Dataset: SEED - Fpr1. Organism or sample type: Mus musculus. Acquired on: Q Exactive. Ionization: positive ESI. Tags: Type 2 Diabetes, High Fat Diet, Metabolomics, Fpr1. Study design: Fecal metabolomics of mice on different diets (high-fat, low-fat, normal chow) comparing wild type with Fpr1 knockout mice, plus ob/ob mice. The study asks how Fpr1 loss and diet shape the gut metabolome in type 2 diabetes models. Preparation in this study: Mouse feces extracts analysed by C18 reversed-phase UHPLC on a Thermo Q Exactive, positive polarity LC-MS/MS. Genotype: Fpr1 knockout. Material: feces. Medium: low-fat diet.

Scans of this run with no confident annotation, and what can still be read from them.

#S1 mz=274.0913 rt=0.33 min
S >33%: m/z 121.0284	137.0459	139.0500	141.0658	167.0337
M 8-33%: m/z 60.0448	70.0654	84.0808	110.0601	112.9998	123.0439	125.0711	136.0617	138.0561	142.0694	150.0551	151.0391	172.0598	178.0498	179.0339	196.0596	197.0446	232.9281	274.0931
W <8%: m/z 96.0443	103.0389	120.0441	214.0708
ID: Ion formula probably C11H16NO7+. (p = 0.87).
Structure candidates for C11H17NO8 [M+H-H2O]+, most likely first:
  0.46 5-N-Acetyl-2-deoxy-2,3-didehydro-neuraminic acid, CC(=O)NC1C(O)C=C(C(=O)O)OC1C(O)C(O)CO
  0.54 something else
Assigned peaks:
  60.0448: C2H6NO+
  70.0654: C4H8N+
  84.0808: C5H10N+
  96.0443: C5H6NO+
  103.0389: C4H7O3+
  110.0601: C6H8NO+
  120.0441: C7H6NO+
  121.0284: C7H5O2+
  123.0439: C7H7O2+
  150.0551: C8H8NO2+
  151.0391: C8H7O3+
  167.0337: C8H7O4+
  172.0598: C7H10NO4+
  178.0498: C9H8NO3+ loss of C2H8O4
  179.0339: C9H7O4+ loss of C2H9NO3
  196.0596: C9H10NO4+ loss of C2H6O3
  197.0446: C9H9O5+ loss of C2H7NO2
  214.0708: C9H12NO5+ loss of C2H4O2
  274.0931: precursor

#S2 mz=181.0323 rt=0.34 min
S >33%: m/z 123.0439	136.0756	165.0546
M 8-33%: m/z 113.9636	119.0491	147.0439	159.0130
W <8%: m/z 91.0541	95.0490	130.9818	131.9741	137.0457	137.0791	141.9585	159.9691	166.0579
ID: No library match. No confident formula. Losses from the precursor: H2S to 147.0439. By mass alone: 123.0439 C7H7O2+, 91.0541 C7H7+.

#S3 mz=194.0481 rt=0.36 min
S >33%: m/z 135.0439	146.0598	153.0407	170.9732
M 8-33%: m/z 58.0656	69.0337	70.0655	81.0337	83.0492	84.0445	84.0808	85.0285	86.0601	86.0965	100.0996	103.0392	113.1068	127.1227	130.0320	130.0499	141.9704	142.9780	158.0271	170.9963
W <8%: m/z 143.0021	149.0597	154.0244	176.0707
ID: Ion formula probably C6H12NO4S+. This spectrum alone may not be enough to confirm it.

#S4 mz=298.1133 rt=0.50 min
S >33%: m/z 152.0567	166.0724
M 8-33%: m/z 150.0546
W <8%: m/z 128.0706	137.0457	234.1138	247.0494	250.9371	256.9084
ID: Ion formula probably C11H16N5O5+. (p = 0.60).
Assigned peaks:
  150.0546: C8H8NO2+
  152.0567: C5H6N5O+
  166.0724: C6H8N5O+

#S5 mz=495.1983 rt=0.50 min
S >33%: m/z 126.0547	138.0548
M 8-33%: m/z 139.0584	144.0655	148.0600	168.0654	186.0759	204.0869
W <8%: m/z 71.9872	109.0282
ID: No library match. No confident formula. By mass alone: 168.0654 C8H10NO3+, 144.0655 C6H10NO3+, 138.0548 C7H8NO2+, 126.0547 C6H8NO2+, 109.0282 C6H5O2+.

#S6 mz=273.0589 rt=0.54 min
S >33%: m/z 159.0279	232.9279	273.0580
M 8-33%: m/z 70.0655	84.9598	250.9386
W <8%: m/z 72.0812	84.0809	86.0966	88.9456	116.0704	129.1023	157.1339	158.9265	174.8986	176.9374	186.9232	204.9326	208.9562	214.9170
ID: Ion formula probably C10H10N4NaO4+. Another ion of the same compound would help confirm this. (p = 0.77).
Assigned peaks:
  70.0655: C4H8N+
  159.0279: C5H4N4NaO+
  273.0580: precursor

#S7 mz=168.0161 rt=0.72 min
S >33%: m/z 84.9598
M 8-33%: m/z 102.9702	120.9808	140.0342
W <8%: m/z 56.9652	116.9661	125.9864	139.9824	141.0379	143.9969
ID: Reads as inorganic or metal-containing ion. (p = 0.80)

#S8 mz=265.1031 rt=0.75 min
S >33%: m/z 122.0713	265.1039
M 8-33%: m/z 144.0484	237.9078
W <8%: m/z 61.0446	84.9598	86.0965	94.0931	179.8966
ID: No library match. No confident formula. By mass alone: 122.0713 C6H8N3+.

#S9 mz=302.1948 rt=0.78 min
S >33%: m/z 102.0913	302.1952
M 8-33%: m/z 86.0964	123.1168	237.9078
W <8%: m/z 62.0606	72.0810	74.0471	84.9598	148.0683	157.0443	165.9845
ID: [M+H]+ of C15H27NO5; best candidate, uncertain: CC1(C)CC(OC(=O)CCC(=O)O)CC(C)(C)N1CCO. (p = 0.61).
Structure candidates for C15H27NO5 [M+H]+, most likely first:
  0.61 CC1(C)CC(OC(=O)CCC(=O)O)CC(C)(C)N1CCO
  0.05 CC1(C)CC(O)CC(C)(C)N1CCOC(=O)CCC(=O)O
  0.04 CCON1C(C)(C)CC(OC(=O)CCC(=O)O)CC1(C)C
  0.03 CC(O)N1C(C)(C)CC(OC(=O)CCC(=O)O)CC1(C)C
  0.27 something else
Assigned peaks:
  62.0606: C2H8NO+
  72.0810: C4H10N+
  86.0964: C5H12N+
  102.0913: C5H12NO+
  123.1168: C9H15+
  302.1952: precursor

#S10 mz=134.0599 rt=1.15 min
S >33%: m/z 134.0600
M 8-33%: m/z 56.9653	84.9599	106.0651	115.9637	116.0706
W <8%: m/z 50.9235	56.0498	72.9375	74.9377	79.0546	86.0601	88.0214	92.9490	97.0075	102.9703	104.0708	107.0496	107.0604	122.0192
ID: Ion formula probably C8H8NO+.

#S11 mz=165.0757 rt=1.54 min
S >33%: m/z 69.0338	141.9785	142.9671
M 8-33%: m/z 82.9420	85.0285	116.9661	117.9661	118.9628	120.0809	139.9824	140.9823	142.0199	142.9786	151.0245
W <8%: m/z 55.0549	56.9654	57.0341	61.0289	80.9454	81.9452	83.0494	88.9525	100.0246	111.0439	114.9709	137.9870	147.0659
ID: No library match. No confident formula.

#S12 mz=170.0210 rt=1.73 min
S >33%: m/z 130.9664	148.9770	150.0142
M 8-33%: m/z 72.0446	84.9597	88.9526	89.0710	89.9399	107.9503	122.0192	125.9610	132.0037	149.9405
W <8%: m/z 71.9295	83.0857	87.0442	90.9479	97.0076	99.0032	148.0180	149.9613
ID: Reads as inorganic or metal-containing ion. (p = 0.80)

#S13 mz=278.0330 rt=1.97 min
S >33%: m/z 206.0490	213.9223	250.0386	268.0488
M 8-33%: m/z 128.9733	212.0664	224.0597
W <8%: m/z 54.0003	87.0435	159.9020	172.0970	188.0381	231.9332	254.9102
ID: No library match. No confident formula. Losses from the precursor: CO to 250.0386. By mass alone: 87.0435 C4H7O2+.

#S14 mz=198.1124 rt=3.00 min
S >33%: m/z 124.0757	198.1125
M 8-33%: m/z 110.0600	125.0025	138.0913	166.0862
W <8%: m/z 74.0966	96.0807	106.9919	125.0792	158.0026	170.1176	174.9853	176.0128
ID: Likely formula C10H15NO3 ([M+H]+, ion C10H16NO3+). (p = 0.71).
Assigned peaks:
  110.0600: C6H8NO+ loss of C4H8O2
  124.0757: C7H10NO+ loss of C3H6O2
  138.0913: C8H12NO+ loss of C2H4O2
  166.0862: C9H12NO2+ loss of CH4O
  198.1125: precursor

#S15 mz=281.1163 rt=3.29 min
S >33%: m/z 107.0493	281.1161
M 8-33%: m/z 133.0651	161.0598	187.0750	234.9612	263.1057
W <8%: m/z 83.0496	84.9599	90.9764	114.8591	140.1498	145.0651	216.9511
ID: Composition C18H17O3+; not identified further. (p = 1.00).
Structure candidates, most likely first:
  0.24 Enterolactone, O=C1OCC(Cc2cccc(O)c2)C1Cc1cccc(O)c1 as [M+H-H2O]+
  0.09 O=CC(=Cc1ccc(O)cc1)CC=Cc1ccc(O)cc1 as [M+H]+
  0.67 something else
Assigned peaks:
  83.0496: C5H7O+
  107.0493: C7H7O+
  133.0651: C9H9O+
  145.0651: C10H9O+
  161.0598: C10H9O2+
  187.0750: C12H11O2+ loss of C6H6O
  263.1057: C18H15O2+ loss of H2O
  281.1161: precursor

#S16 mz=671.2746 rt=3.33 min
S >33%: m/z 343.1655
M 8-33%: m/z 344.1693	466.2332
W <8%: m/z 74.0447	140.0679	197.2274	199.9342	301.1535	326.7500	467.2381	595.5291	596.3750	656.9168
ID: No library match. Formula candidates: C41H39N2O7+ 0.22.

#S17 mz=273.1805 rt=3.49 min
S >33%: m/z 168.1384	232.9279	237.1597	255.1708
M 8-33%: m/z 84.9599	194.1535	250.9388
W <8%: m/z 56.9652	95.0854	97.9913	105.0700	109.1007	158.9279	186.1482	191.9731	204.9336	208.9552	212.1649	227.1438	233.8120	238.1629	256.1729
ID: Likely formula C13H24N2O4 ([M+H]+, ion C13H25N2O4+). Likely class: Fatty Acyls. (p = 0.83).
Assigned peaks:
  168.1384: C10H18NO+
  186.1482: C10H20NO2+ loss of C3H5NO2
  194.1535: C12H20NO+ loss of CH5NO3
  237.1597: C13H21N2O2+ loss of 2 H2O
  255.1708: C13H23N2O3+ loss of H2O

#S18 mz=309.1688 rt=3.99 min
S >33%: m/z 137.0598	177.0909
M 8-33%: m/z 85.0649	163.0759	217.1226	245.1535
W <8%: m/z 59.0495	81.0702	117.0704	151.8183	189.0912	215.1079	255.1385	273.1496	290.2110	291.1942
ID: Likely formula C17H24O5 ([M+H]+, ion C17H25O5+). (p = 0.75).
Assigned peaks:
  59.0495: C3H7O+
  81.0702: C6H9+
  85.0649: C5H9O+
  117.0704: C9H9+
  137.0598: C8H9O2+
  163.0759: C10H11O2+
  177.0909: C11H13O2+
  189.0912: C12H13O2+
  217.1226: C14H17O2+ loss of C3H8O3
  245.1535: C16H21O2+ loss of CH2O2 + H2O
  255.1385: C17H19O2+ loss of 3 H2O
  273.1496: C17H21O3+ loss of 2 H2O

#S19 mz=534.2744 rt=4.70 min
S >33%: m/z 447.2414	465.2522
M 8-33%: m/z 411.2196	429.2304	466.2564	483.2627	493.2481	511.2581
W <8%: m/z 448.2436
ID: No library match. No confident formula.
